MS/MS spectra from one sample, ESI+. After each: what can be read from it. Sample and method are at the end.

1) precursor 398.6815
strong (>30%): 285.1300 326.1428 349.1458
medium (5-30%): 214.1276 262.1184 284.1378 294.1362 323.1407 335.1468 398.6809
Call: No formula scored well. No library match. Eluted at 2.8 min.

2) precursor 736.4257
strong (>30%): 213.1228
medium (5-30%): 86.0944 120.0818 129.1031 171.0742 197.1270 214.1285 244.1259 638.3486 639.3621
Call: Low-mass fragments fit 129.1031 C6H13N2O+. No formula scored well. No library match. Eluted at 3.0 min.

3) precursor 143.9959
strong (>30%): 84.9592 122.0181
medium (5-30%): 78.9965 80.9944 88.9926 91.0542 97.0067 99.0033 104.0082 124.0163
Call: No formula scored well. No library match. Eluted at 4.1 min.

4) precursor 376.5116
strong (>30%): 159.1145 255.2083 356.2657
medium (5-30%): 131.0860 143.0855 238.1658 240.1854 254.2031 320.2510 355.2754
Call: Low-mass fragments fit 143.0855 C11H11+, 131.0860 C10H11+. No formula scored well. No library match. Eluted at 5.0 min.

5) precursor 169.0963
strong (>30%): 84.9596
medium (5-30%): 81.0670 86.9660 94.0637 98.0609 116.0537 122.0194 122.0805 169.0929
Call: Tentative composition C8H13N2O2+. This scan alone may not settle the call. Much of the strong signal is not assigned to this ion. Eluted at 5.3 min.

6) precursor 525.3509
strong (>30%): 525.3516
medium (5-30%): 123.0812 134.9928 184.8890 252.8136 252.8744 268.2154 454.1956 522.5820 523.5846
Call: Low-mass fragments fit 123.0812 C8H11O+. No formula scored well. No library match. Eluted at 6.9 min.

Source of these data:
Source: Lactobacillus gasseri
Instrument: maXis
Run details: extract: methanol; strain: Lactobacillus gasseri EX336960VC03; time: 72 h anaerobic incubation; medium: reinforced clostridial medium with bile salts; method: polar C18 reverse phase, positive ESI, maXis Q-ToF; material: bacterial culture
Data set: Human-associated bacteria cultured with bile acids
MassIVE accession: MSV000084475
